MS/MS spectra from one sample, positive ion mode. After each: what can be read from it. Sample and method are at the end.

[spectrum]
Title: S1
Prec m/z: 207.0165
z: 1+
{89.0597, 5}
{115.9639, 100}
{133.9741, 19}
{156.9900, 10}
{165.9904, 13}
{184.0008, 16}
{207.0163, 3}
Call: Likely inorganic or metal-containing ion. Estimated probability 0.80. Observed at 26.4 min.

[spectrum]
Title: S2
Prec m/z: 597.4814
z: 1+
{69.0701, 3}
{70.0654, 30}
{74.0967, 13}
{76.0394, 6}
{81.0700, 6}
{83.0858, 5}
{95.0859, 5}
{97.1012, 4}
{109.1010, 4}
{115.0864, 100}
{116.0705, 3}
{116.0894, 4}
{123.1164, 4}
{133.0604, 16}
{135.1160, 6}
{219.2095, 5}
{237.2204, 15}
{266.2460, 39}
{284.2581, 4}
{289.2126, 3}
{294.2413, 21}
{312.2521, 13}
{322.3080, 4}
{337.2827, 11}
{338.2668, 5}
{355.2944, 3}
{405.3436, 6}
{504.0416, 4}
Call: C34H65N2O6+; most likely C34H64N2O6 as [M+H]+. No structure assigned. Class: Carboxylic acids and derivatives. A better scan would help confirm this. Estimated probability 0.72. Observed at 26.4 min.
Annotated peaks: 312.2521: C18H34NO3+; 294.2413: C18H32NO2+; 237.2204: C16H29O+; 219.2095: C16H27+; 135.1160: C10H15+; 133.0604: C4H9N2O3+; 123.1164: C9H15+; 115.0864: C5H11N2O+; 97.1012: C7H13+; 95.0859: C7H11+; 83.0858: C6H11+; 81.0700: C6H9+; 76.0394: C2H6NO2+; 74.0967: C4H12N+; 70.0654: C4H8N+

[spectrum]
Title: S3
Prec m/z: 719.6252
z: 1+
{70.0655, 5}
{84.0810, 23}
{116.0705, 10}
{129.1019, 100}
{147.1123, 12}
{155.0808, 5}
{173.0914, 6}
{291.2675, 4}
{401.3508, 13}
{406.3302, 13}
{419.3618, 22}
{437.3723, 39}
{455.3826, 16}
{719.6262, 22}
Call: Tentatively CCCCCCCC=CCCCCCCCC(=O)OC(CCCC=CCCCCCCCC)CCCCCCCC(=O)NC(CCCN)C(=O)O or a related isomer (C44H82N2O5, [M+H]+). Class: Carboxylic acids and derivatives. Estimated probability 0.52. Observed at 26.4 min.
Annotated peaks: 719.6262: C44H83N2O5+ (precursor); 455.3826: C26H51N2O4+; 437.3723: C26H49N2O3+; 419.3618: C26H47N2O2+; 406.3302: C25H44NO3+; 401.3508: C26H45N2O+; 173.0914: C7H13N2O3+; 155.0808: C7H11N2O2+; 147.1123: C6H15N2O2+; 129.1019: C6H13N2O+; 116.0705: C5H10NO2+; 84.0810: C5H10N+; 70.0655: C4H8N+

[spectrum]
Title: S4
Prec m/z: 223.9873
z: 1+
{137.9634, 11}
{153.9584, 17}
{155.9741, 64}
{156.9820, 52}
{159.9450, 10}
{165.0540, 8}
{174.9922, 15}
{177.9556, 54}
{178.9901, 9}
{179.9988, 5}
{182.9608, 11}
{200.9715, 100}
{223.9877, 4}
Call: Likely inorganic or metal-containing ion. Estimated probability 0.80. Observed at 26.5 min.

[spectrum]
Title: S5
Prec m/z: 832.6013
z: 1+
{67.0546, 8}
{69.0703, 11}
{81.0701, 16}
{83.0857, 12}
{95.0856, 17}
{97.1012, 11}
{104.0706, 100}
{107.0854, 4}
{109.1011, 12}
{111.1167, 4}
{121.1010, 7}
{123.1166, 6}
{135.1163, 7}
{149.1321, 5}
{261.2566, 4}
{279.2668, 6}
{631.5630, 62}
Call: Low-mass fragments fit 135.1163 C10H15+, 123.1166 C9H15+, 121.1010 C9H13+, 109.1011 C8H13+, 104.0706 C4H10NO2+, 97.1012 C7H13+, 95.0856 C7H11+, 83.0857 C6H11+, 81.0701 C6H9+, 69.0703 C5H9+, 67.0546 C5H7+. Observed at 26.5 min.

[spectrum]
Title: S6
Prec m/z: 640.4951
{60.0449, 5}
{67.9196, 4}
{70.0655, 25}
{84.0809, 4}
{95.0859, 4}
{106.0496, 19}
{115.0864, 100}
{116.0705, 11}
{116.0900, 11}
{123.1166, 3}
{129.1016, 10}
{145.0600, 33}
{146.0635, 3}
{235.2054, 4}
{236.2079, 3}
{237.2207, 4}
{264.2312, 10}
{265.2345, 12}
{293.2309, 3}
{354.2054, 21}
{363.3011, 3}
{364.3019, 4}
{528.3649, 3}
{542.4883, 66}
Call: Ion formula probably C36H67N2O7+. What was isolated is the M+1 isotope of that ion. Estimated probability 0.74. Observed at 26.6 min.

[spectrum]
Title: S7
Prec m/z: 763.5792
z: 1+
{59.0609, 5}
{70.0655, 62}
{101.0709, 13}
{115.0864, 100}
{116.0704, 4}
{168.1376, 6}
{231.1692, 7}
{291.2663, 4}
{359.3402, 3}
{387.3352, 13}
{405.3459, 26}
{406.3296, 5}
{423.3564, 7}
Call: Low-mass fragments fit 115.0864 C5H11N2O+, 101.0709 C4H9N2O+, 70.0655 C4H8N+. Often a marker: 70.0655 (proline immonium); isomers are possible. Observed at 26.6 min.

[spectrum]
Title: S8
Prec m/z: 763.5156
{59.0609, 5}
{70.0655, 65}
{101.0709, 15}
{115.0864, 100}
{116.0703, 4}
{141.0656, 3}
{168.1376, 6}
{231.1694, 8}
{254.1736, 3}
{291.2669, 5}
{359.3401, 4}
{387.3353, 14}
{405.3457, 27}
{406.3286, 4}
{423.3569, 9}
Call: Low-mass fragments fit 115.0864 C5H11N2O+, 101.0709 C4H9N2O+, 70.0655 C4H8N+, 59.0609 C2H7N2+. Often a marker: 70.0655 (proline immonium); isomers are possible. Observed at 26.6 min.

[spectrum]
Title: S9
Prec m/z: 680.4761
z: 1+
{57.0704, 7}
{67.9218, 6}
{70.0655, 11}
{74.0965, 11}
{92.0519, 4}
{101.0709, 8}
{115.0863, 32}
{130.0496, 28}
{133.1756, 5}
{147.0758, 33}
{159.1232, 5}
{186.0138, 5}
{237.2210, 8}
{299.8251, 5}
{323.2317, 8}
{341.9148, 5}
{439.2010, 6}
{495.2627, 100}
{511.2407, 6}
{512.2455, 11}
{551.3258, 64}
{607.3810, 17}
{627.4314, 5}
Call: Ion formula probably C42H67NO4P+. This ion alone may not settle the call. Observed at 26.7 min.

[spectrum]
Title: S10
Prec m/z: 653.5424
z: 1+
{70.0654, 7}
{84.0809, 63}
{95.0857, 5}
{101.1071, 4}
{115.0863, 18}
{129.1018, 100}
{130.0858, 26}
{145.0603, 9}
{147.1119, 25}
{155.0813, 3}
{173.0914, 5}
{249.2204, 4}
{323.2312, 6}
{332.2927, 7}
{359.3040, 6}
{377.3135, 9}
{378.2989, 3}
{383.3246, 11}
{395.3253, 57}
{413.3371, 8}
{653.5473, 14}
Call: C38H73N2O6+; most likely C38H72N2O6 as [M+H]+. No structure assigned. A better scan would help confirm this. Estimated probability 0.71. Observed at 26.7 min.
Annotated peaks: 653.5473: C38H73N2O6+ (precursor); 413.3371: C23H45N2O4+; 395.3253: C23H43N2O3+; 383.3246: C22H43N2O3+; 359.3040: C23H39N2O+; 323.2312: C18H31N2O3+; 173.0914: C7H13N2O3+; 147.1119: C6H15N2O2+; 145.0603: C5H9N2O3+; 130.0858: C6H12NO2+; 129.1018: C6H13N2O+; 115.0863: C5H11N2O+; 101.1071: C5H13N2+; 95.0857: C7H11+; 84.0809: C5H10N+; 70.0654: C4H8N+

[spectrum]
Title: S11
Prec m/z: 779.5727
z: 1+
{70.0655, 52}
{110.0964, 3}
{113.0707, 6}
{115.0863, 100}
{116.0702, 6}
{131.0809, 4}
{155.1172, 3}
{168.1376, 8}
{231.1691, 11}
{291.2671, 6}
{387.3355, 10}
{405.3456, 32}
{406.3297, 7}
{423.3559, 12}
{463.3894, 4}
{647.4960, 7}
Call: Low-mass fragments fit 116.0702 C5H10NO2+, 115.0863 C5H11N2O+, 113.0707 C5H9N2O+, 70.0655 C4H8N+. Often a marker: 70.0655 (proline immonium); isomers are possible. Observed at 26.7 min.

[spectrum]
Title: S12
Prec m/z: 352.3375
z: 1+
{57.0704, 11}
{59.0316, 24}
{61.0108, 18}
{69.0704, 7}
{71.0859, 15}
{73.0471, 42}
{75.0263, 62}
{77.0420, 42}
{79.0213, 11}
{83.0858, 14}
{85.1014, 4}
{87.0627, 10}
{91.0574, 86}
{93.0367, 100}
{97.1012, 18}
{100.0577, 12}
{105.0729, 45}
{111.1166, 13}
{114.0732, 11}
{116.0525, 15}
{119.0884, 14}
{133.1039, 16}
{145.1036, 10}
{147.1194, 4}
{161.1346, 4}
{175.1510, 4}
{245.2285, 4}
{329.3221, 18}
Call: Low-mass fragments fit 111.1166 C8H15+, 97.1012 C7H13+, 83.0858 C6H11+, 71.0859 C5H11+, 69.0704 C5H9+, 57.0704 C4H9+. Observed at 26.7 min.

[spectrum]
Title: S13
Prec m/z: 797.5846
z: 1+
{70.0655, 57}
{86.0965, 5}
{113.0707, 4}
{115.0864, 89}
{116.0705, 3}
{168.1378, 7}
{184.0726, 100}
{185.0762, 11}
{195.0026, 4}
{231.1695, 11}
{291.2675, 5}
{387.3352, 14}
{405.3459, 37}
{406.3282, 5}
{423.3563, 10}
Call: Low-mass fragments fit 115.0864 C5H11N2O+, 70.0655 C4H8N+. Often a marker: 70.0655 (proline immonium); isomers are possible. Observed at 26.8 min.

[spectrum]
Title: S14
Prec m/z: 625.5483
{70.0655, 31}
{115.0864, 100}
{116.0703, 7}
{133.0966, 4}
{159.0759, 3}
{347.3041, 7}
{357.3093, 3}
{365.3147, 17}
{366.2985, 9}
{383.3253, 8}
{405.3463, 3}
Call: C37H73N2O5+; most likely C37H72N2O5 as [M+H]+. No structure assigned. Class: Carboxylic acids and derivatives. Estimated probability 1.00. Observed at 26.8 min.
Candidates for C37H72N2O5 [M+H]+, with the chance of each: 0.15 Ornithine-containing lipid, CC(C)CCCCCCCCCCCC(=O)OC(CCCCCCCCCCCC(C)C)CC(=O)NC(CCCN)C(=O)O; 0.06 CCCCCCCCCCCCCCC(CC(=O)NC(CCCN)C(=O)O)OC(=O)CCCCCCCCCCCC(C)C (in silico); 0.03 CCCCCCCCCCCCCCC(=O)OC(CCCCCCCCCCCCCC)CC(=O)NC(CCCN)C(=O)O (in silico); 0.76 other
Annotated peaks: 383.3253: C22H43N2O3+; 366.2985: C22H40NO3+; 365.3147: C22H41N2O2+; 133.0966: C5H13N2O2+; 116.0703: C5H10NO2+; 115.0864: C5H11N2O+; 70.0655: C4H8N+

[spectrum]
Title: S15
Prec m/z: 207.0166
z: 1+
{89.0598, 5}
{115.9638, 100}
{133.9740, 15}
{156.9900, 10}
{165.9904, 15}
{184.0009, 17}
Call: Likely inorganic or metal-containing ion. Estimated probability 0.80. Observed at 26.8 min.

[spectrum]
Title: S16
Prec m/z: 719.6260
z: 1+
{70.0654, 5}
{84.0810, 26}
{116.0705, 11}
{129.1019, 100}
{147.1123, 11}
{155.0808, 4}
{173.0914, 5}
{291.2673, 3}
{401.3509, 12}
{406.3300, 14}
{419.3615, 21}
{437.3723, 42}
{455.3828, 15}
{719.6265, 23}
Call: Tentatively CCCCCCCC=CCCCCCCCC(=O)OC(CCCC=CCCCCCCCC)CCCCCCCC(=O)NC(CCCN)C(=O)O or a related isomer (C44H82N2O5, [M+H]+). Class: Carboxylic acids and derivatives. Estimated probability 0.52. Observed at 26.8 min.
Annotated peaks: 719.6265: C44H83N2O5+ (precursor); 455.3828: C26H51N2O4+; 437.3723: C26H49N2O3+; 419.3615: C26H47N2O2+; 406.3300: C25H44NO3+; 401.3509: C26H45N2O+; 173.0914: C7H13N2O3+; 155.0808: C7H11N2O2+; 147.1123: C6H15N2O2+; 129.1019: C6H13N2O+; 116.0705: C5H10NO2+; 84.0810: C5H10N+; 70.0654: C4H8N+

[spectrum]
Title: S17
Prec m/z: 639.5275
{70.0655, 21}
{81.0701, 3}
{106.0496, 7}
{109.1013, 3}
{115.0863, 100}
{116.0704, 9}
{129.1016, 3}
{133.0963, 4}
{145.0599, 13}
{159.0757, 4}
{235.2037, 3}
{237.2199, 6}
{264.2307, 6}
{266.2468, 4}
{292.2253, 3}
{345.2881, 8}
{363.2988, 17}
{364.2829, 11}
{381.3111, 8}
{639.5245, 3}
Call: C37H71N2O6+; most likely C37H70N2O6 as [M+H]+. No structure assigned. A better scan would help confirm this. Estimated probability 0.85. Observed at 26.8 min.
Annotated peaks: 639.5245: C37H71N2O6+ (precursor); 381.3111: C22H41N2O3+; 364.2829: C22H38NO3+; 363.2988: C22H39N2O2+; 345.2881: C22H37N2O+; 264.2307: C17H30NO+; 237.2199: C16H29O+; 145.0599: C5H9N2O3+; 116.0704: C5H10NO2+; 115.0863: C5H11N2O+; 106.0496: C3H8NO3+; 70.0655: C4H8N+

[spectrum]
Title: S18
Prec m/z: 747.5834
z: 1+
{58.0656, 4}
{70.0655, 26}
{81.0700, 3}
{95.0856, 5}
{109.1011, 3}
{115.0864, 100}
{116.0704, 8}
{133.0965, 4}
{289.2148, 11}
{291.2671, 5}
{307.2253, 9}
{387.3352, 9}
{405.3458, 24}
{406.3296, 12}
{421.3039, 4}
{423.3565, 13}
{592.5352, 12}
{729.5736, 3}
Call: Ion formula probably C44H79N2O7+. Estimated probability 0.81. Observed at 26.8 min.
Annotated peaks: 423.3565: C25H47N2O3+; 421.3039: C24H41N2O4+; 406.3296: C25H44NO3+; 405.3458: C25H45N2O2+; 387.3352: C25H43N2O+; 307.2253: C19H31O3+; 291.2671: C20H35O+; 289.2148: C19H29O2+; 116.0704: C5H10NO2+; 115.0864: C5H11N2O+; 95.0856: C7H11+; 70.0655: C4H8N+

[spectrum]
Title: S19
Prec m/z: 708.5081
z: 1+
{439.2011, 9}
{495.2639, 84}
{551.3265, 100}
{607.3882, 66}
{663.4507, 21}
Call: Formula candidates: C44H71NO4P+, score 0.09. Precursor loses C2H7N to 663.4507. Observed at 26.9 min.

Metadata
Organism or sample type: Postechiella marina
Instrument: Q Exactive Plus
Preparation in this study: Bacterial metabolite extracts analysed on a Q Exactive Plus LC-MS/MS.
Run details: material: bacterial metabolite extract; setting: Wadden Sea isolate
Data set: microbeMASST submission MPI Bremen
